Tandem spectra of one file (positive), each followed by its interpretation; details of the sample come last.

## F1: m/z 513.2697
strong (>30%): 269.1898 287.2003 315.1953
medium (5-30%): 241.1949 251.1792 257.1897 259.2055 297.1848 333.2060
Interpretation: Likely formula C26H40O10 ([M+H]+, ion C26H41O10+). Retention time: 4.5 min.
Peak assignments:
- 333.2060 = C20H29O4+ (loss of C6H12O6)
- 315.1953 = C20H27O3+ (loss of C6H14O7)
- 287.2003 = C19H27O2+
- 269.1898 = C19H25O+
- 259.2055 = C18H27O+
- 257.1897 = C18H25O+
- 251.1792 = C19H23+
- 241.1949 = C18H25+

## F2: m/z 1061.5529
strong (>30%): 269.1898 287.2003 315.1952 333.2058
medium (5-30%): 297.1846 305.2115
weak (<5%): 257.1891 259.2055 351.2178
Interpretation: Best ion formula, uncertain: C52H85O22+. Retention time: 4.5 min.
Peak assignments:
- 351.2178 = C20H31O5+
- 333.2058 = C20H29O4+
- 315.1952 = C20H27O3+
- 305.2115 = C19H29O3+
- 297.1846 = C20H25O2+
- 287.2003 = C19H27O2+
- 269.1898 = C19H25O+
- 259.2055 = C18H27O+
- 257.1891 = C18H25O+

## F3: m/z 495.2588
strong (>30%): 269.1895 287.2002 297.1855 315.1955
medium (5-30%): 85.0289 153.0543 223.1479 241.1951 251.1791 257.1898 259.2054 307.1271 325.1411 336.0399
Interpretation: Best ion formula, uncertain: C26H39O9+. Retention time: 4.5 min.
Peak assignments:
- 315.1955 = C20H27O3+ (loss of C6H12O6)
- 297.1855 = C20H25O2+ (loss of C6H14O7)
- 287.2002 = C19H27O2+
- 269.1895 = C19H25O+
- 259.2054 = C18H27O+
- 257.1898 = C18H25O+
- 251.1791 = C19H23+
- 241.1951 = C18H25+
- 223.1479 = C17H19+
- 153.0543 = C8H9O3+
- 85.0289 = C4H5O2+

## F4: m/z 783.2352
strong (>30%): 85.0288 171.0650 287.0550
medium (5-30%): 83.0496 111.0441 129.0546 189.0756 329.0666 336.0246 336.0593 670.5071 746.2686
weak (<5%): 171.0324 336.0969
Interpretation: Tentatively CC(=O)OC1C(C)OC(Oc2cc(O)c3c(=O)c(OC4OC(COC5OC(C)C(O)C(O)C5O)C(O)C(O)C4O)c(-c4ccc(O)cc4)oc3c2)C(O)C1O or a related isomer (C35H42O20, [M+H]+). Retention time: 4.6 min.
Peak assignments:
- 329.0666 = C17H13O7+
- 287.0550 = C15H11O6+
- 189.0756 = C8H13O5+
- 171.0650 = C8H11O4+
- 129.0546 = C6H9O3+
- 111.0441 = C6H7O2+
- 85.0288 = C4H5O2+
- 83.0496 = C5H7O+

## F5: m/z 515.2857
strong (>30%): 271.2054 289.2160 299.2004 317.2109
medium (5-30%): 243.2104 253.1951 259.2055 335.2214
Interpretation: Tentatively CC1(CCOC2OC(CO)C(O)C(O)C2O)CCC23OC2(C1)C(O)CC1C(C)(C(=O)O)CCCC13C or a related isomer (C26H42O10, [M+H]+). Retention time: 4.6 min.
Chance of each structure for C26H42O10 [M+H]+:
- CC1(CCOC2OC(CO)C(O)C(O)C2O)CCC23OC2(C1)C(O)CC1C(C)(C(=O)O)CCCC13C (29%)
- something else (71%)
Peak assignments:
- 335.2214 = C20H31O4+ (loss of C6H12O6)
- 317.2109 = C20H29O3+ (loss of C6H14O7)
- 289.2160 = C19H29O2+
- 271.2054 = C19H27O+
- 259.2055 = C18H27O+
- 253.1951 = C19H25+
- 243.2104 = C18H27+

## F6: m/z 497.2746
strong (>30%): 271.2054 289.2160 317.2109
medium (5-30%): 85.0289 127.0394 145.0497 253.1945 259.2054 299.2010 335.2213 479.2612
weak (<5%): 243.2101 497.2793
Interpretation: Likely formula C26H40O9 ([M+H]+, ion C26H41O9+). Retention time: 4.6 min.
Chance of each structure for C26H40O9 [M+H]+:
- C=C1C2CCC3(O)C4(C)CCCC(C)(C(=O)OC5OC(CO)C(O)C(O)C5O)C4CCC3(C2)C1O (6%)
- CC1(CCOC2OC(CO)C(O)C(O)C2O)C=C2C(=O)CC3C(C)(C(=O)O)CCCC3(C)C2CC1 (5%)
- something else (89%)
Peak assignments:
- 497.2793 = C26H41O9+ precursor
- 479.2612 = C26H39O8+ (loss of H2O)
- 335.2213 = C20H31O4+ (loss of C6H10O5)
- 317.2109 = C20H29O3+ (loss of C6H12O6)
- 299.2010 = C20H27O2+ (loss of C6H14O7)
- 289.2160 = C19H29O2+
- 271.2054 = C19H27O+
- 259.2054 = C18H27O+
- 253.1945 = C19H25+
- 243.2101 = C18H27+
- 145.0497 = C6H9O4+
- 127.0394 = C6H7O3+
- 85.0289 = C4H5O2+

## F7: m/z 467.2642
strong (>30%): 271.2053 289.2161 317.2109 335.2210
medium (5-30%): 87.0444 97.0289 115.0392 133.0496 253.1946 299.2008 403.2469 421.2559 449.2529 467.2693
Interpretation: Likely formula C25H38O8 ([M+H]+, ion C25H39O8+). Retention time: 4.6 min.
Peak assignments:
- 467.2693 = C25H39O8+ precursor
- 449.2529 = C25H37O7+ (loss of H2O)
- 421.2559 = C24H37O6+ (loss of CH2O2)
- 403.2469 = C24H35O5+ (loss of CH2O2 + H2O)
- 335.2210 = C20H31O4+ (loss of C5H8O4)
- 317.2109 = C20H29O3+ (loss of C5H10O5)
- 299.2008 = C20H27O2+ (loss of C5H12O6)
- 289.2161 = C19H29O2+ (loss of C6H10O6)
- 271.2053 = C19H27O+ (loss of C6H12O7)
- 253.1946 = C19H25+
- 133.0496 = C5H9O4+
- 115.0392 = C5H7O3+
- 97.0289 = C5H5O2+
- 87.0444 = C4H7O2+

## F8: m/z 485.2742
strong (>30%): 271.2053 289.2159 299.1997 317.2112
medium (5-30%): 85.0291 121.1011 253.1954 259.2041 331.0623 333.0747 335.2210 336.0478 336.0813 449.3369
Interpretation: Best ion formula, uncertain: C25H41O9+. Retention time: 4.7 min.
Peak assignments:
- 335.2210 = C20H31O4+ (loss of C5H10O5)
- 317.2112 = C20H29O3+ (loss of C5H12O6)
- 289.2159 = C19H29O2+ (loss of C6H12O7)
- 271.2053 = C19H27O+
- 259.2041 = C18H27O+
- 253.1954 = C19H25+
- 121.1011 = C9H13+
- 85.0291 = C4H5O2+

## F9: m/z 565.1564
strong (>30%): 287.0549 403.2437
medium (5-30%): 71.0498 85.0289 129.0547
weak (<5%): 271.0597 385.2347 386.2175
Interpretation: Likely formula C26H28O14 ([M+H]+, ion C26H29O14+). Class: Flavonoids. Retention time: 4.8 min.
Chance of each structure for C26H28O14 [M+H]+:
- CC1OC(Oc2c(-c3ccc(O)cc3)oc3cc(OC4OC(CO)C(O)C4O)cc(O)c3c2=O)C(O)C(O)C1O (5%)
- Kaenpferol 3-xyloside 7-rhamnoside, CC1OC(Oc2cc(O)c3c(=O)c(OC4OCC(O)C(O)C4O)c(-c4ccc(O)cc4)oc3c2)C(O)C(O)C1O (5%)
- something else (90%)
Peak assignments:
- 287.0549 = C15H11O6+
- 271.0597 = C15H11O5+
- 129.0547 = C6H9O3+
- 85.0289 = C4H5O2+
- 71.0498 = C4H7O+

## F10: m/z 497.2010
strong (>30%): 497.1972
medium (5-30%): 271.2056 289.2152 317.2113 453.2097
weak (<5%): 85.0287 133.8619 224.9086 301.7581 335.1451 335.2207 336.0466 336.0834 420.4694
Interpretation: Likely formula C22H34O11 ([M+Na]+, ion C22H34NaO11+). A better scan would help confirm this. Retention time: 4.8 min.
Peak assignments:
- 497.1972 = C22H34NaO11+ precursor
- 453.2097 = C21H34NaO9+ (loss of CO2)
- 336.0834 = C14H17NaO8+•
- 335.1451 = C16H24NaO6+ (loss of C6H10O5)
- 317.2113 = C20H29O3+ (loss of C2H5NaO8)
- 271.2056 = C19H27O+
- 85.0287 = C4H5O2+

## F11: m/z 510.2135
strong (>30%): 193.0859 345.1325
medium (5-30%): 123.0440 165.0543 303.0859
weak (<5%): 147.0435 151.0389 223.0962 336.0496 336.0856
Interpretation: Best ion formula, uncertain: C28H32NO8+. A better scan would help confirm this. Retention time: 4.8 min.
Peak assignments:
- 345.1325 = C19H21O6+ (loss of C9H11NO2)
- 336.0856 = C19H14NO5+ (loss of C9H18O3)
- 336.0496 = C18H10NO6+ (loss of C10H22O2)
- 303.0859 = C16H15O6+
- 223.0962 = C12H15O4+
- 193.0859 = C11H13O3+
- 165.0543 = C9H9O3+
- 151.0389 = C8H7O3+
- 147.0435 = C9H7O2+
- 123.0440 = C7H7O2+

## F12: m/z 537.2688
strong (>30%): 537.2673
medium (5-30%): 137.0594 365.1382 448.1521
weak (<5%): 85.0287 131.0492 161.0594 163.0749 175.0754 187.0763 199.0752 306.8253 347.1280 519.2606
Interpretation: Likely formula C29H36N4O6 ([M+H]+, ion C29H37N4O6+). A better scan would help confirm this. Retention time: 4.8 min.
Peak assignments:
- 537.2673 = C29H37N4O6+ precursor
- 519.2606 = C29H35N4O5+ (loss of H2O)
- 365.1382 = C22H21O5+ (loss of C7H16N4O)
- 347.1280 = C22H19O4+ (loss of C7H18N4O2)
- 199.0752 = C13H11O2+
- 187.0763 = C12H11O2+
- 175.0754 = C11H11O2+
- 163.0749 = C10H11O2+
- 161.0594 = C10H9O2+
- 137.0594 = C8H9O2+
- 131.0492 = C9H7O+
- 85.0287 = C4H5O2+

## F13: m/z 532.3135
strong (>30%): 271.2055 289.2155 317.2110 335.2211
medium (5-30%): 82.9104 299.1998 336.0547 336.0902 414.4663
weak (<5%): 82.9009 228.9665 342.8710 343.8740 482.0069
Interpretation: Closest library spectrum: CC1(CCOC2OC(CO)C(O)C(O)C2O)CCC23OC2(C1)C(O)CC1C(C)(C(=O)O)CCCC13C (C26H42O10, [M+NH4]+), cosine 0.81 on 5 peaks; too weak to name it. Retention time: 4.8 min.

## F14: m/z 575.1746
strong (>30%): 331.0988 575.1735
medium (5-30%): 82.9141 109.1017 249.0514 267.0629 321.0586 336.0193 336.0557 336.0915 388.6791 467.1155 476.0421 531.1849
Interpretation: [M+Na]+ of C26H32O13; probably benzyl 2-neohesperidosyloxy-6-hydroxybenzoate, CC1OC(OC2C(Oc3cccc(O)c3C(=O)OCc3ccccc3)OC(CO)C(O)C2O)C(O)C(O)C1O or a near isomer. Retention time: 4.9 min.
Chance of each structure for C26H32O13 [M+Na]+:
- benzyl 2-neohesperidosyloxy-6-hydroxybenzoate, CC1OC(OC2C(Oc3cccc(O)c3C(=O)OCc3ccccc3)OC(CO)C(O)C2O)C(O)C(O)C1O (48%)
- CC1OC(OC2C(O)C(CO)OC(Oc3cccc(O)c3C(=O)OCc3ccccc3)C2O)C(O)C(O)C1O (3%)
- something else (49%)
Peak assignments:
- 575.1735 = C26H32NaO13+ precursor
- 531.1849 = C25H32NaO11+ (loss of CO2)
- 331.0988 = C12H20NaO9+
- 267.0629 = C14H12NaO4+
- 249.0514 = C14H10NaO3+
- 109.1017 = C8H13+

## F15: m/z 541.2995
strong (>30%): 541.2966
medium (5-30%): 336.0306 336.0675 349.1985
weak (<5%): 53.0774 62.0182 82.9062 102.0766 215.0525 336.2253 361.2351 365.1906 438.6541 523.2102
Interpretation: Best ion formula, uncertain: C26H46NaO10+. A better scan would help confirm this. Retention time: 4.9 min.

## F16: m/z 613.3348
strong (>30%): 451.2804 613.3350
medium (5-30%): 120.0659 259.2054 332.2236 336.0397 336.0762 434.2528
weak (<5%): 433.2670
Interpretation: Neutral losses: C6H10O5 to 451.2804. Small ions: 120.0659 C4H10NO3+. Retention time: 4.9 min.

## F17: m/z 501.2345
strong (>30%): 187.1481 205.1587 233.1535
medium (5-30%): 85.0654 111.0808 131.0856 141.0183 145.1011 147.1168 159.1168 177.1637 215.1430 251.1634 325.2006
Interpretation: Best ion formula, uncertain: C24H37O11+. Retention time: 4.9 min.
Peak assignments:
- 325.2006 = C18H29O5+ (loss of C6H8O6)
- 251.1634 = C15H23O3+
- 233.1535 = C15H21O2+
- 215.1430 = C15H19O+
- 205.1587 = C14H21O+
- 187.1481 = C14H19+
- 177.1637 = C13H21+
- 159.1168 = C12H15+
- 147.1168 = C11H15+
- 145.1011 = C11H13+
- 141.0183 = C6H5O4+
- 131.0856 = C10H11+
- 111.0808 = C7H11O+
- 85.0654 = C5H9O+

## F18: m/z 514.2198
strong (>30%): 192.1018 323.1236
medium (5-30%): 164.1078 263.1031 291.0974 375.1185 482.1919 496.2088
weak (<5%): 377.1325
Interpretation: Best ion formula, uncertain: C26H32N3O8+. Retention time: 4.9 min.
Peak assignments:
- 496.2088 = C26H30N3O7+ (loss of H2O)
- 482.1919 = C25H28N3O7+ (loss of CH4O)
- 377.1325 = C18H21N2O7+ (loss of C8H11NO)
- 375.1185 = C18H19N2O7+ (loss of C8H13NO)
- 323.1236 = C15H19N2O6+ (loss of C11H13NO2)
- 291.0974 = C14H15N2O5+
- 263.1031 = C13H15N2O4+
- 192.1018 = C11H14NO2+
- 164.1078 = C10H14NO+

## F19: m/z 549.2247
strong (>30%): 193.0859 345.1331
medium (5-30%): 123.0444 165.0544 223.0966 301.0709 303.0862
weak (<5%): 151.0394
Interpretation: Best ion formula, uncertain: C30H33N2O8+. This ion alone may not settle the call. Retention time: 5.0 min.
Peak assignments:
- 345.1331 = C19H21O6+
- 303.0862 = C16H15O6+
- 301.0709 = C16H13O6+
- 223.0966 = C12H15O4+
- 193.0859 = C11H13O3+
- 165.0544 = C9H9O3+
- 151.0394 = C8H7O3+
- 123.0444 = C7H7O2+

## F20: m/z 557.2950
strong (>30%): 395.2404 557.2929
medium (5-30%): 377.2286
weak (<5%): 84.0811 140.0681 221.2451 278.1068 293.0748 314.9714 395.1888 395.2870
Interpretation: Best ion formula, uncertain: C26H46NaO11+. A better scan would help confirm this. Retention time: 5.1 min.
Peak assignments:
- 557.2929 = C26H46NaO11+ precursor
- 395.2404 = C20H36NaO6+ (loss of C6H10O5)
- 377.2286 = C20H34NaO5+ (loss of C6H12O6)

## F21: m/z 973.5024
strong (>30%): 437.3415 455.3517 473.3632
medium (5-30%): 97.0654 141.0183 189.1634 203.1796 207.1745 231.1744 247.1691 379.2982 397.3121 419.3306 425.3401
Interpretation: Tentatively CC1(C)CCC2(C(=O)OC3OC(CO)C(O)C(O)C3O)CCC3(C)C(=CCC4C5(C)CCC(OC6OC(C(=O)O)C(O)C(O)C6OC6OC(CO)C(O)C(O)C6O)C(C)(CO)C5CCC43C)C2C1 or a related isomer (C48H76O20, [M+H]+). Retention time: 5.1 min.
Peak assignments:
- 473.3632 = C30H49O4+
- 455.3517 = C30H47O3+
- 437.3415 = C30H45O2+
- 425.3401 = C29H45O2+
- 419.3306 = C30H43O+
- 397.3121 = C27H41O2+
- 379.2982 = C27H39O+
- 247.1691 = C16H23O2+
- 231.1744 = C16H23O+
- 207.1745 = C14H23O+
- 203.1796 = C15H23+
- 189.1634 = C14H21+
- 141.0183 = C6H5O4+
- 97.0654 = C6H9O+

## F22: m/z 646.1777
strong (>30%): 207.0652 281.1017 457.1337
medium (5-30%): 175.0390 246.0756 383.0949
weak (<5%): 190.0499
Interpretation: Formula candidates: C30H32NO15+ 0.33. Retention time: 5.1 min.

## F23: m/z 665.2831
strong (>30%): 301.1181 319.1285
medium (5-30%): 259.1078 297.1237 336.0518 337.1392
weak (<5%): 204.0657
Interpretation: Best ion formula, uncertain: C31H46NaO14+. A better scan would help confirm this. Retention time: 5.1 min.
Peak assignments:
- 337.1392 = C19H22NaO4+
- 319.1285 = C19H20NaO3+
- 259.1078 = C17H16NaO+

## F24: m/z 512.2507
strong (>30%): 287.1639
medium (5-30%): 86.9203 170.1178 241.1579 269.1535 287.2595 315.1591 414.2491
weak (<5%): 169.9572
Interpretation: Best ion formula, uncertain: C25H38NO10+. Retention time: 5.1 min.
Peak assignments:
- 414.2491 = C21H36NO7+ (loss of C4H2O3)
- 315.1591 = C19H23O4+ (loss of C6H15NO6)
- 287.1639 = C18H23O3+
- 269.1535 = C18H21O2+
- 241.1579 = C17H21O+
- 170.1178 = C9H16NO2+
- 169.9572 = CNO9+

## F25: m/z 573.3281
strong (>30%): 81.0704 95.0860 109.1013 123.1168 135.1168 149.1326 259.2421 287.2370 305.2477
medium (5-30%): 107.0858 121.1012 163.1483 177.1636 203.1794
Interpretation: Likely formula C29H48O11 ([M+H]+, ion C29H49O11+). Retention time: 5.1 min.
Peak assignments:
- 305.2477 = C20H33O2+
- 287.2370 = C20H31O+
- 259.2421 = C19H31+
- 203.1794 = C15H23+
- 177.1636 = C13H21+
- 163.1483 = C12H19+
- 149.1326 = C11H17+
- 135.1168 = C10H15+
- 123.1168 = C9H15+
- 121.1012 = C9H13+
- 109.1013 = C8H13+
- 107.0858 = C8H11+
- 95.0860 = C7H11+
- 81.0704 = C6H9+

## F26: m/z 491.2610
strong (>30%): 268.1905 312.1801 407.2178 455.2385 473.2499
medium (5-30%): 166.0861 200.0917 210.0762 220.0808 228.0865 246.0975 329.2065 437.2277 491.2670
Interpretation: Formula candidates: C22H39N2O10+ 0.51; C23H43N2O5S2+ 0.09. If right, neutral C22H38N2O10, [M+H]+. Assuming C22H39N2O10+: fragment formulas: 473.2499 C22H37N2O9+, 455.2385 C22H35N2O8+, 437.2277 C22H33N2O7+, 407.2178 C21H31N2O6+, 329.2065 C16H29N2O5+, 312.1801 C16H26NO5+, 268.1905 C15H26NO3+, 246.0975 C10H16NO6+, 228.0865 C10H14NO5+, 220.0808 C8H14NO6+, 210.0762 C10H12NO4+, 200.0917 C9H14NO4+, 166.0861 C9H12NO2+. Neutral losses: H2O to 473.2499, 2 H2O to 455.2385, 3 H2O to 437.2277, C6H10O5 to 329.2065. Retention time: 5.2 min.

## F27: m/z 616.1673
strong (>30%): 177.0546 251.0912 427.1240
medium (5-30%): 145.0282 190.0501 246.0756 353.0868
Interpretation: Formula candidates: C29H30NO14+ 0.35. Retention time: 5.2 min.

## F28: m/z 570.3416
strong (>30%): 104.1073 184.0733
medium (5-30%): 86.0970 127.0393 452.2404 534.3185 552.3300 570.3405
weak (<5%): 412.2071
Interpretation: A weak lead: LPC 18:1;O3, C26H52NO10P, [M+H]+. Retention time: 5.2 min.
Peak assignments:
- 570.3405 = C26H53NO10P+ precursor
- 552.3300 = C26H51NO9P+ (loss of H2O)
- 534.3185 = C26H49NO8P+ (loss of 2 H2O)
- 452.2404 = C20H39NO8P+ (loss of C6H14O2)
- 412.2071 = C17H35NO8P+ (loss of C9H18O2)
- 184.0733 = C5H15NO4P+
- 127.0393 = C6H7O3+
- 104.1073 = C5H14NO+
- 86.0970 = C5H12N+

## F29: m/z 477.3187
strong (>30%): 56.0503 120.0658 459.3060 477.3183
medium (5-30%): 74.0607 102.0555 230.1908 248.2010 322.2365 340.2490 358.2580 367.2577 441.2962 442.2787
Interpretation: Formula candidates: C23H45N2O8+ 0.31. Neutral losses: H2O to 459.3060, 2 H2O to 441.2962. Small ions: 120.0658 C4H10NO3+, 102.0555 C4H8NO2+, 74.0607 C3H8NO+, 56.0503 C3H6N+. Retention time: 5.2 min.

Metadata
Organism: Wisteria frutescens
Instrument: Orbitrap Fusion
Sample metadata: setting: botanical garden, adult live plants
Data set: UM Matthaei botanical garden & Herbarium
